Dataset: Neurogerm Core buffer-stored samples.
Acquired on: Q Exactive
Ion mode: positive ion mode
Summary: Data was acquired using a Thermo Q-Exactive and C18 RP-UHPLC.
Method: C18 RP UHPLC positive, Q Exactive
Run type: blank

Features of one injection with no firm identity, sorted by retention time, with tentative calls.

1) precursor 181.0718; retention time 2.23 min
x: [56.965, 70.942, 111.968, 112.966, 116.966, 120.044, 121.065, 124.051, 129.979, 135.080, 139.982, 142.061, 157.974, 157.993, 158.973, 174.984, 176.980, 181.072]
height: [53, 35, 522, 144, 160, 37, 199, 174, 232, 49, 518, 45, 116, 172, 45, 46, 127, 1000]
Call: Tentative composition C7H9N4O2+. Much of the strong signal is not assigned to this ion.

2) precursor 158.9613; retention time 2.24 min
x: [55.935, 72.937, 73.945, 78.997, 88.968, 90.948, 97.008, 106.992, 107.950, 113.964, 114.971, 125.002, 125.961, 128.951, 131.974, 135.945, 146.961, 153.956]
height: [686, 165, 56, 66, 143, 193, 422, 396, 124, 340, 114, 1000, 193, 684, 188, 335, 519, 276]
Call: Reads as inorganic or metal-containing ion.

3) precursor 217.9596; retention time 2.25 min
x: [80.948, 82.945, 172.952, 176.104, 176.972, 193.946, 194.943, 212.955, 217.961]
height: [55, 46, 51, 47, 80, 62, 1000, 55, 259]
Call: Reads as inorganic or metal-containing ion.

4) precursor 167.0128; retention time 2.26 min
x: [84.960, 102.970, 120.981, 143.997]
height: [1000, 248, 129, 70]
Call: Reads as inorganic or metal-containing ion.

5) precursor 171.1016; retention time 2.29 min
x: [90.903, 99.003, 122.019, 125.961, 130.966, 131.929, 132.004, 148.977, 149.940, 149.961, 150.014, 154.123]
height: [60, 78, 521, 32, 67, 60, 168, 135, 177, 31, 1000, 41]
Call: Tentative composition C9H15O3+. Another ion of the same compound would help confirm this. Much of the strong signal is not assigned to this ion.

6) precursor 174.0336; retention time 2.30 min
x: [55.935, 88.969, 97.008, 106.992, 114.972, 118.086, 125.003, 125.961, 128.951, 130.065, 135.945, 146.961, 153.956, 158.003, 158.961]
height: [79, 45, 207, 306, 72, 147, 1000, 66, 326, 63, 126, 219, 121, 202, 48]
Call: Unassigned.

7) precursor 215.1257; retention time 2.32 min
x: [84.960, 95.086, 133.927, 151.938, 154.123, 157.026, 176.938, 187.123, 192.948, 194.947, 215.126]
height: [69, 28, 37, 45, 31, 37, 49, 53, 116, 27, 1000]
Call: Not annotated.

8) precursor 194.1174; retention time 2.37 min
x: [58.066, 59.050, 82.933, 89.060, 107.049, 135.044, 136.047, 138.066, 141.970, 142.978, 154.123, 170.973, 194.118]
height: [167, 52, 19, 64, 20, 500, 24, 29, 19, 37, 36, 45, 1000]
ion: ["C3H8N+", "C3H7O+", null, null, "C7H7O+", "C8H7O2+", null, null, null, null, null, null, "C11H16NO2+ precursor"]
Call: Tentatively (4-carboxyphenyl)methyl-trimethylazanium, C[N+](C)(C)Cc1ccc(C(=O)O)cc1 (C11H16NO2, [M]+).
Candidates for C11H16NO2 [M]+, with the chance of each: (4-carboxyphenyl)methyl-trimethylazanium, C[N+](C)(C)Cc1ccc(C(=O)O)cc1 (54%) | (3-carboxyphenyl)methyl-trimethylazanium, C[N+](C)(C)Cc1cccc(C(=O)O)c1 (6%) | something else (40%)
